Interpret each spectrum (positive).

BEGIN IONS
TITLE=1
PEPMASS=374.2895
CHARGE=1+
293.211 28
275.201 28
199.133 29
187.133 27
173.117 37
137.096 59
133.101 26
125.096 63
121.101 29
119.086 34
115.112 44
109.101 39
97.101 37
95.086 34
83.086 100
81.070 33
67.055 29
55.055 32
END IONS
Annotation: Ion C20H40NO5+, likely [M+NH4]+ of C20H36O5; structure open. Confidence 0.80. Retention time: 427 s.
Peaks:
55.055 C4H7+
67.055 C5H7+
81.070 C6H9+
83.086 C6H11+
95.086 C7H11+
97.101 C7H13+
109.101 C8H13+
115.112 C7H15O+
119.086 C9H11+
121.101 C9H13+
125.096 C8H13O+
133.101 C10H13+
137.096 C9H13O+
173.117 C9H17O3+
187.133 C10H19O3+
199.133 C11H19O3+
275.201 C18H27O2+
293.211 C18H29O3+

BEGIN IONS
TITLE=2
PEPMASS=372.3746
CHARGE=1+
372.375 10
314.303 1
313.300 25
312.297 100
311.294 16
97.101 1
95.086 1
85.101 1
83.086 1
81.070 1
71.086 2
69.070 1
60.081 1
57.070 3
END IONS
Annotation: Tentative composition C23H48NO2+. What was isolated is the M+2 isotope of that ion. Retention time: 466 s.

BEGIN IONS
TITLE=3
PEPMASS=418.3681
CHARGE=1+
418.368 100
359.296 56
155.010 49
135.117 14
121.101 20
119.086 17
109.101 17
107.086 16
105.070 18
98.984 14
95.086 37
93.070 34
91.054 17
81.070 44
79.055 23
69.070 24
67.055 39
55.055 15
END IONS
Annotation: Ion C27H48NO2+, likely [M]+ of C27H48NO2; structure open. Likely class: Organonitrogen compounds. Confidence 0.88. Retention time: 435 s.
Peaks:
55.055 C4H7+
67.055 C5H7+
69.070 C5H9+
79.055 C6H7+
81.070 C6H9+
91.054 C7H7+
93.070 C7H9+
95.086 C7H11+
105.070 C8H9+
107.086 C8H11+
109.101 C8H13+
119.086 C9H11+
121.101 C9H13+
135.117 C10H15+
359.296 C24H39O2+
418.368 C27H48NO2+ precursor

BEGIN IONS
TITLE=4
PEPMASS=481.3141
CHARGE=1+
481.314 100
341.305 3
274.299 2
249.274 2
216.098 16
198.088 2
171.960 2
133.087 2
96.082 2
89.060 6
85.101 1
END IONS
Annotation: By mass alone: 133.087 C6H13O3+, 89.060 C4H9O2+, 85.101 C6H13+. Commonly read as 89.060 (polyethylene glycol unit), though other structures fit. Retention time: 451 s.

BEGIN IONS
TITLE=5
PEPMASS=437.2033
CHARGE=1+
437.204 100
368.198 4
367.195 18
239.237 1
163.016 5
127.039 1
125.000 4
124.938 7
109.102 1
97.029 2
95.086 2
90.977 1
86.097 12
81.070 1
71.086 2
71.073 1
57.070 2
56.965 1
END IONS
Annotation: By mass alone: 127.039 C6H7O3+, 109.102 C8H13+, 97.029 C5H5O2+, 95.086 C7H11+, 86.097 C5H12N+, 81.070 C6H9+, 71.086 C5H11+, 57.070 C4H9+. Commonly read as 86.097 (leucine or isoleucine immonium), though other structures fit. Retention time: 431 s.

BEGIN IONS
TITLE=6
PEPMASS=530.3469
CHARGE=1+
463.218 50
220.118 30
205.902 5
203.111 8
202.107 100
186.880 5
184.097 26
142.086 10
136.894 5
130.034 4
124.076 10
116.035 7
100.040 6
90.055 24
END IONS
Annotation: By mass alone: 142.086 C7H12NO2+, 124.076 C7H10NO+, 116.035 C4H6NO3+, 100.040 C4H6NO2+, 90.055 C3H8NO2+. Retention time: 440 s.

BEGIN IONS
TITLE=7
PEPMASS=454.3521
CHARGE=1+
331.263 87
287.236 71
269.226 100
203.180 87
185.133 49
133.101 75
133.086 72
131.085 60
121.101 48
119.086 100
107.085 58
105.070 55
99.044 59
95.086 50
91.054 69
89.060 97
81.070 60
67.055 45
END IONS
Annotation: Ion C26H48NO5+, likely [M+NH4]+ of C26H44O5; structure open. Confidence 0.97. Retention time: 472 s.
Candidates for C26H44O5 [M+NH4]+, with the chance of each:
0.16 CCCCCC=CCC=CCC=CCC=CCCCC(=O)OCCOCCOCCO (in silico)
0.84 other
Peaks:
67.055 C5H7+
81.070 C6H9+
91.054 C7H7+
95.086 C7H11+
99.044 C5H7O2+
105.070 C8H9+
107.085 C8H11+
119.086 C9H11+
121.101 C9H13+
131.085 C10H11+
133.101 C10H13+
185.133 C14H17+
203.180 C15H23+

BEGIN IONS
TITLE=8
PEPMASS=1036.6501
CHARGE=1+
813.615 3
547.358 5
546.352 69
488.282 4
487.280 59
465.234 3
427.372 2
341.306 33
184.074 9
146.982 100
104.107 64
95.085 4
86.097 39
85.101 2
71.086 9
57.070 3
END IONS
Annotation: By mass alone: 104.107 C5H14NO+, 86.097 C5H12N+, 71.086 C5H11+. Commonly read as 104.107 (choline), though other structures fit. Retention time: 410 s.
